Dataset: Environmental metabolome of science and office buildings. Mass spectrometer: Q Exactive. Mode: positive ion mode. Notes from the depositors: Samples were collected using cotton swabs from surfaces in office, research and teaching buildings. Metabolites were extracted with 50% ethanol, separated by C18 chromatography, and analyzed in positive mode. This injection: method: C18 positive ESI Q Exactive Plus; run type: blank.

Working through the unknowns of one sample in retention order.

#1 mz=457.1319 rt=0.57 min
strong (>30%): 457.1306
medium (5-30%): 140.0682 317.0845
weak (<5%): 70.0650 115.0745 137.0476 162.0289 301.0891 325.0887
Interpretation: C18H26NaO12+; most likely C18H26O12 as [M+Na]+. No structure assigned.

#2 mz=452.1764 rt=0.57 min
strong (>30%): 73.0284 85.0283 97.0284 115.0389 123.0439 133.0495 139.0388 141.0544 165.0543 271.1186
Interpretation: Tentatively COc1cc(OC2OC(COC3OCC(O)(CO)C3O)C(O)C(O)C2O)ccc1O or a related isomer (C18H26O12, [M+NH4]+).
Annotated peaks: 165.0543 = C9H9O3+ | 141.0544 = C7H9O3+ | 139.0388 = C7H7O3+ | 133.0495 = C5H9O4+ | 123.0439 = C7H7O2+ | 115.0389 = C5H7O3+ | 97.0284 = C5H5O2+ | 85.0283 = C4H5O2+ | 73.0284 = C3H5O2+

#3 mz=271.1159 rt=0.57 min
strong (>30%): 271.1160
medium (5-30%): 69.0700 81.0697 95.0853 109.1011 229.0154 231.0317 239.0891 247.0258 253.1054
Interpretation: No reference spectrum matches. Formula: undetermined. Mass differences fit H2O to 253.1054, CH4O to 239.0891. Fragments with one fitting formula: 109.1011 C8H13+, 95.0853 C7H11+, 81.0697 C6H9+, 69.0700 C5H9+.

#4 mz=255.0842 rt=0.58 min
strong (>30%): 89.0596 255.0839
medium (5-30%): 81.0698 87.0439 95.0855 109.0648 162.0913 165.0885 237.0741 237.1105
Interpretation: Best ion formula, uncertain: C10H16NaO6+. Another ion of the same compound would help confirm this.
Annotated peaks: 255.0839 = C10H16NaO6+ precursor | 237.0741 = C10H14NaO5+ loss of H2O | 165.0885 = C8H14NaO2+ loss of C2H2O4 | 109.0648 = C7H9O+ loss of C3H7NaO5 | 95.0855 = C7H11+ loss of C3H5NaO6 | 89.0596 = C4H9O2+ loss of C6H7NaO4 | 87.0439 = C4H7O2+ loss of C6H9NaO4 | 81.0698 = C6H9+ loss of C4H7NaO6

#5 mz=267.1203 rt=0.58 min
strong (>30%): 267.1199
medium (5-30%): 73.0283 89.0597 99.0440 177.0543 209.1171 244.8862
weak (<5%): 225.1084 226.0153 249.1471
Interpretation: C12H20NaO5+; most likely C12H20O5 as [M+Na]+. No structure assigned. A better scan would help confirm this.
Annotated peaks: 267.1199 = C12H20NaO5+ precursor | 209.1171 = C12H17O3+ loss of H3NaO2 | 99.0440 = C5H7O2+ loss of C7H13NaO3 | 89.0597 = C4H9O2+ loss of C8H11NaO3 | 73.0283 = C3H5O2+ loss of C9H15NaO3

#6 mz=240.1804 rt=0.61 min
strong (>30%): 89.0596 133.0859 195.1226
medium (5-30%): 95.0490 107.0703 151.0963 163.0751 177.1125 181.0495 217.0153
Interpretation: [M+NH4]+ of C10H22O5; best candidate, uncertain: 3,6,9,12-Tetraoxatetradecan-1-ol, CCOCCOCCOCCOCCO. Class: Organooxygen compounds.
Structure candidates for C10H22O5 [M+NH4]+, most likely first: 3,6,9,12-Tetraoxatetradecan-1-ol, CCOCCOCCOCCOCCO: 0.70 | other: 0.30
Annotated peaks: 195.1226 = C8H19O5+ loss of C2H7N | 177.1125 = C8H17O4+ loss of C2H9NO | 151.0963 = C6H15O4+ loss of C4H11NO | 107.0703 = C4H11O3+ loss of C6H15NO2 | 95.0490 = C6H7O+ loss of C4H19NO4 | 89.0596 = C4H9O2+ loss of C6H17NO3

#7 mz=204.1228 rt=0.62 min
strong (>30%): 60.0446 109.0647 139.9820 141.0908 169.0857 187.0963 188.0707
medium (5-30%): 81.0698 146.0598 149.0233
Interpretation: Ion formula C9H18NO4+; adduct and structure open.
Annotated peaks: 187.0963 = C9H15O4+ loss of NH3 | 169.0857 = C9H13O3+ loss of H2O + NH3 | 141.0908 = C8H13O2+ loss of CH5NO2 | 109.0647 = C7H9O+ loss of C2H9NO3 | 81.0698 = C6H9+ loss of C3H9NO4

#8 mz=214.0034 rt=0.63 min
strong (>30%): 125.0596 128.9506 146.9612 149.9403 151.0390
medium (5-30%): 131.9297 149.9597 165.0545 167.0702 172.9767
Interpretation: Reads as iron adduct ion (FeC6H10N2O3+).

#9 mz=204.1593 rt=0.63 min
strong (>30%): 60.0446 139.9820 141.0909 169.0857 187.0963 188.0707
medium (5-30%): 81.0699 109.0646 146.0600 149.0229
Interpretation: Best ion formula, uncertain: C10H22NO3+. Another ion of the same compound would help confirm this. Some main peaks are unassigned, so the spectrum may be mixed.

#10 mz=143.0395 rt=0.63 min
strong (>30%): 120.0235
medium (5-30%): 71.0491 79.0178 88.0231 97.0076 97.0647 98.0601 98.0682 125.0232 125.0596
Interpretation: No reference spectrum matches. Formula: undetermined. Fragments with one fitting formula: 98.0601 C5H8NO+, 97.0647 C6H9O+, 71.0491 C4H7O+.

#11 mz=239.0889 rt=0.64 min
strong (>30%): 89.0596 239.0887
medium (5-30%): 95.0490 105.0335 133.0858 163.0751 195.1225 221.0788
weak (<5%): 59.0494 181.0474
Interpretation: C10H16NaO5+; most likely C10H16O5 as [M+Na]+. No structure assigned. A better scan would help confirm this.
Annotated peaks: 239.0887 = C10H16NaO5+ precursor | 221.0788 = C10H14NaO4+ loss of H2O | 181.0474 = C7H10NaO4+ loss of C3H6O | 163.0751 = C10H11O2+ loss of H5NaO3 | 133.0858 = C6H13O3+ loss of C4H3NaO2 | 105.0335 = C7H5O+ loss of C3H11NaO4 | 95.0490 = C6H7O+ loss of C4H9NaO4 | 89.0596 = C4H9O2+ loss of C6H7NaO3 | 59.0494 = C3H7O+ loss of C7H9NaO4

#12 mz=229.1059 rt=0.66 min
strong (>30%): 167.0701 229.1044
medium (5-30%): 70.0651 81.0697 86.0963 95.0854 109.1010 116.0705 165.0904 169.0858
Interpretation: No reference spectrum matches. Formula: undetermined. Mass differences fit C2H4O2 to 169.0858, CH2O2 + H2O to 165.0904. Fragments with one fitting formula: 169.0858 C9H13O3+, 167.0701 C9H11O3+, 109.1010 C8H13+, 95.0854 C7H11+, 86.0963 C5H12N+, 81.0697 C6H9+, 70.0651 C4H8N+.

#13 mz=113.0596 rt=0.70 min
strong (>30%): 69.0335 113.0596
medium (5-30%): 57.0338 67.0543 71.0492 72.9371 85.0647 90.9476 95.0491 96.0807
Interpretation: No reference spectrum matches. Formula: undetermined. Mass differences fit H2O to 95.0491, CO to 85.0647, C2H2O to 71.0492, CH2O2 to 67.0543. Fragments with one fitting formula: 95.0491 C6H7O+, 85.0647 C5H9O+, 71.0492 C4H7O+, 69.0335 C4H5O+, 67.0543 C5H7+, 57.0338 C3H5O+.

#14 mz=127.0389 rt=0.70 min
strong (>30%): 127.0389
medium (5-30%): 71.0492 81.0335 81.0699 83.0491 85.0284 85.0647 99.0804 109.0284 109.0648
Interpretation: Ion formula C6H7O3+; adduct and structure open.

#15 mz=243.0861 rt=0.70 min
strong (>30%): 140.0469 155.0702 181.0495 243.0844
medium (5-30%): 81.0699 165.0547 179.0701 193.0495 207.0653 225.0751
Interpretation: [M+H]+ of C11H14O6; best candidate, uncertain: 2,3-dihydroxy-1-(4-hydroxy-3,5-dimethoxyphenyl)propan-1-one, COc1cc(C(=O)C(O)CO)cc(OC)c1O.
Structure candidates for C11H14O6 [M+H]+, most likely first: 2,3-dihydroxy-1-(4-hydroxy-3,5-dimethoxyphenyl)propan-1-one, COc1cc(C(=O)C(O)CO)cc(OC)c1O: 0.54 | methyl 2-hydroxy-2-(4-hydroxy-3,5-dimethoxyphenyl)acetate, COC(=O)C(O)c1cc(OC)c(O)c(OC)c1: 0.03 | other: 0.43
Annotated peaks: 243.0844 = C11H15O6+ precursor | 225.0751 = C11H13O5+ loss of H2O | 207.0653 = C11H11O4+ loss of 2 H2O | 193.0495 = C10H9O4+ loss of CH6O2 | 181.0495 = C9H9O4+ loss of C2H6O2 | 179.0701 = C10H11O3+ loss of CH2O2 + H2O | 165.0547 = C9H9O3+ loss of C2H6O3 | 155.0702 = C8H11O3+ loss of C3H4O3 | 140.0469 = C7H8O3+• | 81.0699 = C6H9+ loss of C5H6O6

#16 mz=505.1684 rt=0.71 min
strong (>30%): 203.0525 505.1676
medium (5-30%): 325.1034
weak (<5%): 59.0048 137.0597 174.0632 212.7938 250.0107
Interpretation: Tentatively Hovetrichoside A, COc1cc(C(CO)C(OC2OC(CO)C(O)C(O)C2O)c2ccc(O)c(OC)c2)ccc1O or a related isomer (C23H30O11, [M+Na]+).
Structure candidates for C23H30O11 [M+Na]+, most likely first: Hovetrichoside A, COc1cc(C(CO)C(OC2OC(CO)C(O)C(O)C2O)c2ccc(O)c(OC)c2)ccc1O: 0.60 | other: 0.40
Annotated peaks: 505.1676 = C23H30NaO11+ precursor | 325.1034 = C17H18NaO5+ loss of C6H12O6 | 203.0525 = C6H12NaO6+ | 137.0597 = C8H9O2+

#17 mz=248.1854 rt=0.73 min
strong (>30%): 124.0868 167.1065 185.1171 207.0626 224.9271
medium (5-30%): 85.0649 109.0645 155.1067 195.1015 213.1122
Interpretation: Best ion formula, uncertain: C12H26NO4+.
Annotated peaks: 185.1171 = C10H17O3+ loss of C2H9NO | 167.1065 = C10H15O2+ loss of C2H11NO2 | 155.1067 = C9H15O2+ loss of C3H11NO2 | 109.0645 = C7H9O+ loss of C5H17NO3 | 85.0649 = C5H9O+ loss of C7H17NO3

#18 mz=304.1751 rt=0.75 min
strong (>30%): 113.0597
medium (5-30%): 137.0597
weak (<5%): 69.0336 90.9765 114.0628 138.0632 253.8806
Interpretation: [M+NH4]+ of C14H22O6, probably C=C(C)C(=O)OCCOCCOCCOC(=O)C(=C)C.
Structure candidates for C14H22O6 [M+NH4]+, most likely first: C=C(C)C(=O)OCCOCCOCCOC(=O)C(=C)C: 0.76 | other: 0.24
Annotated peaks: 137.0597 = C8H9O2+ loss of C6H17NO4 | 113.0597 = C6H9O2+ loss of C8H17NO4

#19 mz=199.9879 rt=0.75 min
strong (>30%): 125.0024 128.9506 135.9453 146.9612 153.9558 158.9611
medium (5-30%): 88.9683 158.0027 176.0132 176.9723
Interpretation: Reads as iron adduct ion (FeC5H8N2O3+).

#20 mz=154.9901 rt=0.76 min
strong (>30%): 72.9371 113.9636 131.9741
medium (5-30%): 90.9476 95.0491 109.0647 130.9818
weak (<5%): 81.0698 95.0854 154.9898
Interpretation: Likely inorganic or metal-containing ion.

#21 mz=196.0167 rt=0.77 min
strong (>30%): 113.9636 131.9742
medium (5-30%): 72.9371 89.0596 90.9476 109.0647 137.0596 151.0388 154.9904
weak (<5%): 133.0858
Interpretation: Reads as iron adduct ion (FeC6H10N3O+).

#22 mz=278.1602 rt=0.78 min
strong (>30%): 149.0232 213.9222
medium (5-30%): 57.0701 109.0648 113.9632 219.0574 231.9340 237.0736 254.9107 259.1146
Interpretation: Best ion formula, uncertain: C12H24NO6+.

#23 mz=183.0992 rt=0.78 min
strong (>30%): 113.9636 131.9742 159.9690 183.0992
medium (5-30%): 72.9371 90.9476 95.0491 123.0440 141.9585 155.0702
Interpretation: Best ion formula, uncertain: C6H11N6O+. A better scan would help confirm this. Some main peaks are unassigned, so the spectrum may be mixed.

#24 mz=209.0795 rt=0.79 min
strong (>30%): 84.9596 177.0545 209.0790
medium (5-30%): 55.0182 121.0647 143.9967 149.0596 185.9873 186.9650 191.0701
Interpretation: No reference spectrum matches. Formula: undetermined. Mass differences fit H2O to 191.0701, CH4O to 177.0545, C2H4O2 to 149.0596. Fragments with one fitting formula: 121.0647 C8H9O+, 55.0182 C3H3O+.

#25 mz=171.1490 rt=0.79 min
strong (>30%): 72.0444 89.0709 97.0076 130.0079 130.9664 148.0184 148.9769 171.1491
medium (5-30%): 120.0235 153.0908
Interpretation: Ion formula C9H19N2O+; adduct and structure open. A better scan would help confirm this. Some main peaks are unassigned, so the spectrum may be mixed.

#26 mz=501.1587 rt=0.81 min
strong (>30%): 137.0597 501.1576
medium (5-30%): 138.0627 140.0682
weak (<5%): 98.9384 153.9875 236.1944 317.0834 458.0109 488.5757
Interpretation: C20H30NaO13+; most likely C20H30O13 as [M+Na]+. No structure assigned. A better scan would help confirm this.
Annotated peaks: 501.1576 = C20H30NaO13+ precursor | 317.0834 = C11H18NaO9+ loss of C9H12O4 | 137.0597 = C8H9O2+

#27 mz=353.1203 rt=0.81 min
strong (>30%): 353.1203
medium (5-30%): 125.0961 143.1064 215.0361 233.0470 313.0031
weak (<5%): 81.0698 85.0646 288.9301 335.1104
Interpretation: C15H22NaO8+; most likely C15H22O8 as [M+Na]+. No structure assigned.
Annotated peaks: 353.1203 = C15H22NaO8+ precursor | 335.1104 = C15H20NaO7+ loss of H2O | 143.1064 = C8H15O2+ | 125.0961 = C8H13O+ | 85.0646 = C5H9O+ | 81.0698 = C6H9+

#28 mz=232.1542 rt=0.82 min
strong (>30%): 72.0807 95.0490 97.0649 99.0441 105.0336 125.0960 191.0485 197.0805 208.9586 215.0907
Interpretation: Best ion formula, uncertain: C11H22NO4+.
Annotated peaks: 125.0960 = C8H13O+ loss of C3H9NO3 | 105.0336 = C7H5O+ loss of C4H17NO3 | 99.0441 = C5H7O2+ loss of C6H15NO2 | 97.0649 = C6H9O+ loss of C5H13NO3 | 95.0490 = C6H7O+ loss of C5H15NO3

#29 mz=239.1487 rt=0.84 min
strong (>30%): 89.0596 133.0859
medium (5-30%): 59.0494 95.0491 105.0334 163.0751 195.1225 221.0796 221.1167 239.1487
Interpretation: Tentatively pentaethylene glycol, OCCOCCOCCOCCOCCO or a related isomer (C10H22O6, [M+H]+).
Structure candidates for C10H22O6 [M+H]+, most likely first: pentaethylene glycol, OCCOCCOCCOCCOCCO: 0.38 | other: 0.62
Annotated peaks: 239.1487 = C10H23O6+ precursor | 195.1225 = C8H19O5+ loss of C2H4O | 133.0859 = C6H13O3+ loss of C4H10O3 | 105.0334 = C7H5O+ loss of C3H18O5 | 95.0491 = C6H7O+ loss of C4H16O5 | 89.0596 = C4H9O2+ loss of C6H14O4 | 59.0494 = C3H7O+ loss of C7H16O5

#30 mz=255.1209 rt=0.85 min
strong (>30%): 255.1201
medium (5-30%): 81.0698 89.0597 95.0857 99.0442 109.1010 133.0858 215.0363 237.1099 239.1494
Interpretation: C11H20NaO5+; most likely C11H20O5 as [M+Na]+. No structure assigned.
Annotated peaks: 255.1201 = C11H20NaO5+ precursor | 237.1099 = C11H18NaO4+ loss of H2O | 133.0858 = C6H13O3+ loss of C5H7NaO2 | 109.1010 = C8H13+ loss of C3H7NaO5 | 99.0442 = C5H7O2+ loss of C6H13NaO3 | 95.0857 = C7H11+ loss of C4H9NaO5 | 89.0597 = C4H9O2+ loss of C7H11NaO3 | 81.0698 = C6H9+ loss of C5H11NaO5
